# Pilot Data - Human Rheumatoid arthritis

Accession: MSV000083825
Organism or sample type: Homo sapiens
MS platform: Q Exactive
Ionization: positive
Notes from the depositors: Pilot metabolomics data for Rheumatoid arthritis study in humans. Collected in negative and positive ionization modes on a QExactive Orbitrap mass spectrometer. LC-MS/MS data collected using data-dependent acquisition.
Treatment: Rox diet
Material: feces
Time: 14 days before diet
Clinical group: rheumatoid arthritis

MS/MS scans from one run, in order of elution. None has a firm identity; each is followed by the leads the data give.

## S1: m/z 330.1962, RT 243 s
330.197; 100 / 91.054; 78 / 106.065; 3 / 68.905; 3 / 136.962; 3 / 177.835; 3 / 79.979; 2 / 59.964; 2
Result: Ion C22H24N3+, likely [M+H]+ of C22H23N3; structure open.
Peaks:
  m/z 91.054 C7H7+
  m/z 330.197 precursor
Candidates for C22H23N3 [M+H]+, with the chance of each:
  16% 1,2,3-tribenzylguanidine, c1ccc(CN=C(NCc2ccccc2)NCc2ccccc2)cc1
  84% something else

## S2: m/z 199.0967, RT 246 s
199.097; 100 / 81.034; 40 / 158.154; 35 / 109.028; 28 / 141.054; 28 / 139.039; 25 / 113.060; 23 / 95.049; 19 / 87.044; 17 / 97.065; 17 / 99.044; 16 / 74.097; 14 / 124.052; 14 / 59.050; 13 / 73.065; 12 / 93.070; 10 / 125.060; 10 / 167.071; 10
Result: Ion C10H15O4+, likely [M+H]+ of C10H14O4; structure open.
Peaks:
  m/z 59.050 C3H7O+
  m/z 73.065 C4H9O+
  m/z 81.034 C5H5O+
  m/z 87.044 C4H7O2+
  m/z 93.070 C7H9+
  m/z 95.049 C6H7O+
  m/z 97.065 C6H9O+
  m/z 99.044 C5H7O2+
  m/z 109.028 C6H5O2+ (C4H10O2 lost)
  m/z 113.060 C6H9O2+ (C4H6O2 lost)
  m/z 124.052 C7H8O2+•
  m/z 125.060 C7H9O2+ (C3H6O2 lost)
  m/z 139.039 C7H7O3+ (C3H8O lost)
  m/z 141.054 C7H9O3+ (C3H6O lost)
  m/z 167.071 C9H11O3+ (CH4O lost)
  m/z 199.097 precursor
Candidates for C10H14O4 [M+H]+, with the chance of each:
  21% 2-[5-(methoxymethyl)furan-2-yl]-1,3-dioxane, COCc1ccc(C2OCCCO2)o1
  79% something else

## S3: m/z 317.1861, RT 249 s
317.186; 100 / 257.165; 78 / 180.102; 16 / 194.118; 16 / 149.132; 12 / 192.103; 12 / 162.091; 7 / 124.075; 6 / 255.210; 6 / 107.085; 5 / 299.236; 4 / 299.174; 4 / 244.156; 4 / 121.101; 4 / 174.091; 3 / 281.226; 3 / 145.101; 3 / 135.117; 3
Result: Ion C18H25N2O3+, likely [M+H]+ of C18H24N2O3; structure open.
Peaks:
  m/z 107.085 C8H11+
  m/z 121.101 C9H13+
  m/z 124.075 C7H10NO+
  m/z 145.101 C11H13+
  m/z 149.132 C11H17+
  m/z 162.091 C10H12NO+
  m/z 174.091 C11H12NO+
  m/z 180.102 C10H14NO2+
  m/z 192.103 C11H14NO2+
  m/z 194.118 C11H16NO2+
  m/z 257.165 C16H21N2O+ (C2H4O2 lost)
  m/z 317.186 precursor

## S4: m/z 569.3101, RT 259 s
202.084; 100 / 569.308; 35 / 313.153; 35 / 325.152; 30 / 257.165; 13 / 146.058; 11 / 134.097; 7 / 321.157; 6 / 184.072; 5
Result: Ion formula probably C32H42N4NaO4+.
Peaks:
  m/z 134.097 C9H12N+
  m/z 146.058 C7H9NNaO+
  m/z 184.072 C7H10N3O3+
  m/z 202.084 C10H13NNaO2+
  m/z 257.165 C16H21N2O+
  m/z 313.153 C16H22N2NaO3+
  m/z 325.152 C17H22N2NaO3+
  m/z 569.308 precursor

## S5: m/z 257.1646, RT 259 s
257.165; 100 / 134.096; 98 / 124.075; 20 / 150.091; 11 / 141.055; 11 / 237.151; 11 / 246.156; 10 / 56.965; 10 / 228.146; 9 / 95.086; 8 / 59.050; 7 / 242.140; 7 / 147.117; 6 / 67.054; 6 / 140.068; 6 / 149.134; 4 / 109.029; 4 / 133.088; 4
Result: Ion formula probably C16H21N2O+.
Peaks:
  m/z 59.050 C3H7O+
  m/z 67.054 C5H7+
  m/z 95.086 C7H11+
  m/z 124.075 C7H10NO+
  m/z 134.096 C9H12N+
  m/z 147.117 C11H15+
  m/z 150.091 C9H12NO+
  m/z 257.165 precursor

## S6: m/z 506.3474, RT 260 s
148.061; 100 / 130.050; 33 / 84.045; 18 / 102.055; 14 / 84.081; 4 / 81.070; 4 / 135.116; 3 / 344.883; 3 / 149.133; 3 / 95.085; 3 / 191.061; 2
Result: Tentatively glutamylolithocholic acid, CC(CCC(=O)NC(CCC(=O)O)C(=O)O)C1CCC2C3CCC4CC(O)CCC4(C)C3CCC12C or a related isomer (C29H47NO6, [M+H]+).
Peaks:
  m/z 84.045 C4H6NO+
  m/z 102.055 C4H8NO2+
  m/z 130.050 C5H8NO3+
  m/z 148.061 C5H10NO4+
Candidates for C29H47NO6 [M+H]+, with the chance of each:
  37% glutamylolithocholic acid, CC(CCC(=O)NC(CCC(=O)O)C(=O)O)C1CCC2C3CCC4CC(O)CCC4(C)C3CCC12C
  63% something else

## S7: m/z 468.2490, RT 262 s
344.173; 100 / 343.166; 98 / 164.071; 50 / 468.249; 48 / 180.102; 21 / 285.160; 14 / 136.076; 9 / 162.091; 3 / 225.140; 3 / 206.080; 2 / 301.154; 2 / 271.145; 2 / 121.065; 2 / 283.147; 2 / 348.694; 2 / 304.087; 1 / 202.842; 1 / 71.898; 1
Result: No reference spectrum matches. Ranked ion formulas (unconfirmed): C26H34N3O5+ (78% of fragment height). Top candidate: [M+H]+ of C26H33N3O5. Under C26H34N3O5+: main product ions: 343.166 C19H23N2O4+, 285.160 C17H21N2O2+, 180.102 C10H14NO2+, 164.071 C9H10NO2+, 136.076 C8H10NO+.

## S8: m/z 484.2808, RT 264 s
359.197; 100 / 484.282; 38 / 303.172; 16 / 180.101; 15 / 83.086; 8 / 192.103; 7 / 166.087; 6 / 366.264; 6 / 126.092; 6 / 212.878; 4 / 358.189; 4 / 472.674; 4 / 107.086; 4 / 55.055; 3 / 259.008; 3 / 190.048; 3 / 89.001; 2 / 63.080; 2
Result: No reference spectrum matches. No formula scored well. By mass alone: 166.087 C9H12NO2+, 126.092 C7H12NO+, 83.086 C6H11+.

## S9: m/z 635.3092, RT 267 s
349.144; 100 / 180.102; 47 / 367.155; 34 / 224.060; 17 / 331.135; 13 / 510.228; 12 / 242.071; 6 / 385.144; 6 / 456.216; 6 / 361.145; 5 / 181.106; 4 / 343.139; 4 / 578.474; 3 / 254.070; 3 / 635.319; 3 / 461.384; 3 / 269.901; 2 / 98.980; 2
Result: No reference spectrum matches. Ranked ion formulas (unconfirmed): C37H44N2NaO6+ (85% of fragment height).

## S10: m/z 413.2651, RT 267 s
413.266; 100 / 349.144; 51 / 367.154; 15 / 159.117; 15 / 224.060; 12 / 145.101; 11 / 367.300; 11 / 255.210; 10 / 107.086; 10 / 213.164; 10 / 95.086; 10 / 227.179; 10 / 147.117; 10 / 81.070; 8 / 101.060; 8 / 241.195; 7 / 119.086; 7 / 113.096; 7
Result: Ion formula probably C24H38NaO4+.
Peaks:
  m/z 81.070 C6H9+
  m/z 95.086 C7H11+
  m/z 101.060 C5H9O2+
  m/z 107.086 C8H11+
  m/z 113.096 C7H13O+
  m/z 119.086 C9H11+
  m/z 145.101 C11H13+
  m/z 147.117 C11H15+
  m/z 159.117 C12H15+
  m/z 213.164 C16H21+
  m/z 227.179 C17H23+
  m/z 241.195 C18H25+
  m/z 255.210 C19H27+
  m/z 413.266 precursor

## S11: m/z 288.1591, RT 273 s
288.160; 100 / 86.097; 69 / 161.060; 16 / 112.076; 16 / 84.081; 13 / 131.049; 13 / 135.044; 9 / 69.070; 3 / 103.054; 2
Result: Tentatively Piperanine, O=C(C=CCCc1ccc2c(c1)OCO2)N1CCCCC1 or a related isomer (C17H21NO3, [M+H]+).
Peaks:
  m/z 69.070 C5H9+
  m/z 84.081 C5H10N+
  m/z 86.097 C5H12N+
  m/z 112.076 C6H10NO+
  m/z 131.049 C9H7O+
  m/z 135.044 C8H7O2+
  m/z 161.060 C10H9O2+
  m/z 288.160 precursor

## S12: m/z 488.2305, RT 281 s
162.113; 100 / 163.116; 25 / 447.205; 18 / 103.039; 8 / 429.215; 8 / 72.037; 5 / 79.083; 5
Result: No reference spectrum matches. No formula scored well. By mass alone: 162.113 C7H16NO3+, 103.039 C4H7O3+.

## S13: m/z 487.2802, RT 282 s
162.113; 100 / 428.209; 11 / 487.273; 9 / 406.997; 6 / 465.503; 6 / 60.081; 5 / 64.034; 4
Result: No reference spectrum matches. Ranked ion formulas (unconfirmed): C27H39N2O6+ (54% of fragment height). By mass alone: 162.113 C7H16NO3+, 60.081 C3H10N+.

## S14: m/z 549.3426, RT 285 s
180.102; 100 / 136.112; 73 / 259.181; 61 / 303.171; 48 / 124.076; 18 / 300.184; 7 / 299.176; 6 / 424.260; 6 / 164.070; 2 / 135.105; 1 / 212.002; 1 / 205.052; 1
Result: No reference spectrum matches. No formula scored well. By mass alone: 136.112 C9H14N+, 124.076 C7H10NO+.

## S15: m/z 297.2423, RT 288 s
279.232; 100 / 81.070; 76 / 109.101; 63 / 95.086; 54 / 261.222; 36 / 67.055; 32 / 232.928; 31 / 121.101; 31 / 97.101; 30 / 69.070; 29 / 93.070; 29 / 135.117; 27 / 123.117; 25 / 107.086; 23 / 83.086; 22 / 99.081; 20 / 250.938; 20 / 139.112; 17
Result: Tentatively the lipid FA 18:1;O2 (C18H34O4, [M+H-H2O]+).
Peaks:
  m/z 67.055 C5H7+
  m/z 69.070 C5H9+
  m/z 81.070 C6H9+
  m/z 83.086 C6H11+
  m/z 93.070 C7H9+
  m/z 95.086 C7H11+
  m/z 97.101 C7H13+
  m/z 99.081 C6H11O+
  m/z 107.086 C8H11+
  m/z 109.101 C8H13+
  m/z 121.101 C9H13+
  m/z 123.117 C9H15+
  m/z 135.117 C10H15+
  m/z 139.112 C9H15O+
  m/z 261.222 C18H29O+ (2 H2O lost)
  m/z 279.232 C18H31O2+ (H2O lost)

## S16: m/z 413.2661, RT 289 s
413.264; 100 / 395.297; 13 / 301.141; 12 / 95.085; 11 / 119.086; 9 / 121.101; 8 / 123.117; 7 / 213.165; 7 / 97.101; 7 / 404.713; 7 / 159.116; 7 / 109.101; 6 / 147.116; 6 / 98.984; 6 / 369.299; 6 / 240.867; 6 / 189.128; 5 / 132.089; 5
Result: Ion C24H38NaO4+, likely [M+Na]+ of C24H38O4; structure open.
Peaks:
  m/z 95.085 C7H11+
  m/z 97.101 C7H13+
  m/z 109.101 C8H13+
  m/z 119.086 C9H11+
  m/z 121.101 C9H13+
  m/z 123.117 C9H15+
  m/z 147.116 C11H15+
  m/z 159.116 C12H15+
  m/z 189.128 C13H17O+
  m/z 213.165 C16H21+
  m/z 301.141 C16H22NaO4+
  m/z 413.264 precursor
Candidates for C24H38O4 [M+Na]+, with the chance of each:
  32% Apocholic acid, CC(CCC(=O)O)C1CCC2=C3CCC4CC(O)CCC4(C)C3CC(O)C21C
  68% something else

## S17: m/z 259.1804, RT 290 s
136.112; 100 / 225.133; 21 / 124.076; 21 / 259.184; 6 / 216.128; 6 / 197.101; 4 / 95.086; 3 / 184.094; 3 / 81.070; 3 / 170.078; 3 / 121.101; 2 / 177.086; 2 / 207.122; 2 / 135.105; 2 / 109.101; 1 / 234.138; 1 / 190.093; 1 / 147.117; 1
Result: Ion formula probably C16H23N2O+.
Peaks:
  m/z 124.076 C7H10NO+
  m/z 136.112 C9H14N+

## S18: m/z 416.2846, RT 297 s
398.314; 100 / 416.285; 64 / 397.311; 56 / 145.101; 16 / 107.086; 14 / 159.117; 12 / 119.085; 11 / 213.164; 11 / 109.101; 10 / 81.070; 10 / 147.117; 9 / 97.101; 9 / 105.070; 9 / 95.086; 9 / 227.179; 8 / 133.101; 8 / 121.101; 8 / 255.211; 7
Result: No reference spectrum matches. No formula scored well. By mass alone: 159.117 C12H15+, 147.117 C11H15+, 145.101 C11H13+, 133.101 C10H13+, 121.101 C9H13+, 119.085 C9H11+, 109.101 C8H13+, 107.086 C8H11+, 105.070 C8H9+, 97.101 C7H13+, 95.086 C7H11+, 81.070 C6H9+.

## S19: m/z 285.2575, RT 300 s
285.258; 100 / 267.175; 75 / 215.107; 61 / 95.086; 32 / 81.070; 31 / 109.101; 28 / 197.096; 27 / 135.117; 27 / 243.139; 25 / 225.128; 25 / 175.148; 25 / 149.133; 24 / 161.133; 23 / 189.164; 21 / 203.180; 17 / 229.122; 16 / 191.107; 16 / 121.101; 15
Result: Composition C21H33+; not identified further. A better scan would help confirm this.
Peaks:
  m/z 81.070 C6H9+
  m/z 95.086 C7H11+
  m/z 109.101 C8H13+
  m/z 121.101 C9H13+
  m/z 135.117 C10H15+
  m/z 149.133 C11H17+
  m/z 161.133 C12H17+
  m/z 175.148 C13H19+
  m/z 189.164 C14H21+ (C7H12 lost)
  m/z 203.180 C15H23+ (C6H10 lost)
  m/z 285.258 precursor

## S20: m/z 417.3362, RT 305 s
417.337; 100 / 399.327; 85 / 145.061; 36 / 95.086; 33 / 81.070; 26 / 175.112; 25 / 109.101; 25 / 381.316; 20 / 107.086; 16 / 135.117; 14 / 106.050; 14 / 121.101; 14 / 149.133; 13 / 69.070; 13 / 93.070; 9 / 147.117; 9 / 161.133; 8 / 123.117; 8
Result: Ion C27H45O3+, likely [M+H]+ of C27H44O3; structure open.
Peaks:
  m/z 69.070 C5H9+
  m/z 81.070 C6H9+
  m/z 93.070 C7H9+
  m/z 95.086 C7H11+
  m/z 107.086 C8H11+
  m/z 109.101 C8H13+
  m/z 121.101 C9H13+
  m/z 123.117 C9H15+
  m/z 135.117 C10H15+
  m/z 147.117 C11H15+
  m/z 149.133 C11H17+
  m/z 161.133 C12H17+
  m/z 175.112 C12H15O+
  m/z 381.316 C27H41O+ (2 H2O lost)
  m/z 417.337 precursor
Candidates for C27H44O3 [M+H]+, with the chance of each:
  14% 3beta,26-dihydroxycholest-5-en-7-one, CC(CO)CCCC(C)C1CCC2C3C(=O)C=C4CC(O)CCC4(C)C3CCC12C
  4% 7-keto-25-hydroxycholesterol, CC(CCCC(C)(C)O)C1CCC2C3C(=O)C=C4CC(O)CCC4(C)C3CCC12C
  3% CC(CCC(C)(C)O)C1CCC2C3C(=O)C=C4CC(C)(O)CCC4(C)C3CCC12C
  79% something else

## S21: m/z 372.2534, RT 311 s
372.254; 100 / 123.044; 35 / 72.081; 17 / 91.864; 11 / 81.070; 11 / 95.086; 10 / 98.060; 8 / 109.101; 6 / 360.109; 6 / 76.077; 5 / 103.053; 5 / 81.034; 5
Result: Ion formula probably C23H34NO3+.
Peaks:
  m/z 72.081 C4H10N+
  m/z 81.034 C5H5O+
  m/z 81.070 C6H9+
  m/z 95.086 C7H11+
  m/z 98.060 C5H8NO+
  m/z 103.053 C8H7+
  m/z 109.101 C8H13+
  m/z 123.044 C7H7O2+
  m/z 372.254 precursor

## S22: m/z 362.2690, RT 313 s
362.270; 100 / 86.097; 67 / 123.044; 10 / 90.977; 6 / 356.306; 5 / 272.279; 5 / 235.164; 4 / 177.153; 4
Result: Ion C22H36NO3+, likely [M+H]+ of C22H35NO3; structure open.
Peaks:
  m/z 86.097 C5H12N+
  m/z 123.044 C7H7O2+
  m/z 362.270 precursor
Candidates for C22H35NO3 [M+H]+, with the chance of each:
  21% O=C(CCCCCCCCCCc1ccc(O)c(O)c1)N1CCCCC1 (in silico)
  79% something else

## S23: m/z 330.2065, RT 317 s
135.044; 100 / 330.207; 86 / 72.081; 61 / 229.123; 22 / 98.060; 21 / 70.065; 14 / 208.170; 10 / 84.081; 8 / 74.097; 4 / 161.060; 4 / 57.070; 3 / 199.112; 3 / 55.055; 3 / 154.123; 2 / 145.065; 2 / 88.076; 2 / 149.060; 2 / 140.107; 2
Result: Tentatively Piperamide-C9:1, O=C(CCCCCCC=Cc1ccc2c(c1)OCO2)N1CCCC1 (C20H27NO3, [M+H]+).
Peaks:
  m/z 70.065 C4H8N+
  m/z 72.081 C4H10N+
  m/z 74.097 C4H12N+
  m/z 84.081 C5H10N+
  m/z 98.060 C5H8NO+
  m/z 135.044 C8H7O2+
  m/z 208.170 C13H22NO+
  m/z 229.123 C15H17O2+
  m/z 330.207 precursor
Candidates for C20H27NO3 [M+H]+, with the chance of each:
  67% Piperamide-C9:1, O=C(CCCCCCC=Cc1ccc2c(c1)OCO2)N1CCCC1
  33% something else

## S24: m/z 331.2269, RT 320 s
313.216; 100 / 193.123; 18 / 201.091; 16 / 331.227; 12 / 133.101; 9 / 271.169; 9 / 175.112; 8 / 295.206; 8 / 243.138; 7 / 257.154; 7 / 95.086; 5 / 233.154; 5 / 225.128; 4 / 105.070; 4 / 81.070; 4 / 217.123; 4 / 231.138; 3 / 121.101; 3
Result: Tentatively 11-Hydroxy-THC, CCCCCc1cc(O)c2c(c1)OC(C)(C)C1CCC(CO)=CC21 or a related isomer (C21H30O3, [M+H]+).
Peaks:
  m/z 95.086 C7H11+
  m/z 133.101 C10H13+
  m/z 175.112 C12H15O+
  m/z 193.123 C12H17O2+
  m/z 201.091 C13H13O2+
  m/z 233.154 C15H21O2+ (C6H10O lost)
  m/z 243.138 C16H19O2+ (C5H12O lost)
  m/z 257.154 C17H21O2+ (C4H10O lost)
  m/z 271.169 C18H23O2+ (C3H8O lost)
  m/z 295.206 C21H27O+ (2 H2O lost)
  m/z 313.216 C21H29O2+ (H2O lost)
  m/z 331.227 precursor
Candidates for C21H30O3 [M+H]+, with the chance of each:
  37% 11-Hydroxy-THC, CCCCCc1cc(O)c2c(c1)OC(C)(C)C1CCC(CO)=CC21
  18% 7-Hydroxycannabidiol, C=C(C)C1CCC(CO)=CC1c1c(O)cc(CCCCC)cc1O
  11% 8-Hydroxy-delta-9-THC, CCCCCc1cc(O)c2c(c1)OC(C)(C)C1CC(O)C(C)=CC21
  9% 6beta-hydroxycannabidiol, C=C(C)C1CC(O)C(C)=CC1c1c(O)cc(CCCCC)cc1O
  4% CCCCCc1cc(O)c2c(c1)OC(C)(C)C1CC=C(C)C(O)C21
  21% something else

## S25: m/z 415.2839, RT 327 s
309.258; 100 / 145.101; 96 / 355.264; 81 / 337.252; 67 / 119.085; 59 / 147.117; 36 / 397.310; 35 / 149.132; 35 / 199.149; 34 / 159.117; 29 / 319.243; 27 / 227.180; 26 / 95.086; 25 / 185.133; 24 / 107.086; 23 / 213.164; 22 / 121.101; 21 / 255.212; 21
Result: Ion formula probably C26H39O4+. Likely class: Steroids and steroid derivatives.
Peaks:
  m/z 95.086 C7H11+
  m/z 107.086 C8H11+
  m/z 119.085 C9H11+
  m/z 121.101 C9H13+
  m/z 145.101 C11H13+
  m/z 147.117 C11H15+
  m/z 149.132 C11H17+
  m/z 159.117 C12H15+
  m/z 185.133 C14H17+
  m/z 199.149 C15H19+
  m/z 213.164 C16H21+
  m/z 227.180 C17H23+
  m/z 309.258 C23H33+
  m/z 337.252 C24H33O+ (C2H6O3 lost)
  m/z 355.264 C24H35O2+ (C2H4O2 lost)
Candidates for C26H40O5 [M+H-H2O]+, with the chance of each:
  21% CC(=O)OC1CCC2(C)C(CCC3C2CC(=O)C2(C)C(C(C)CCC(=O)O)CCC32)C1
  79% something else
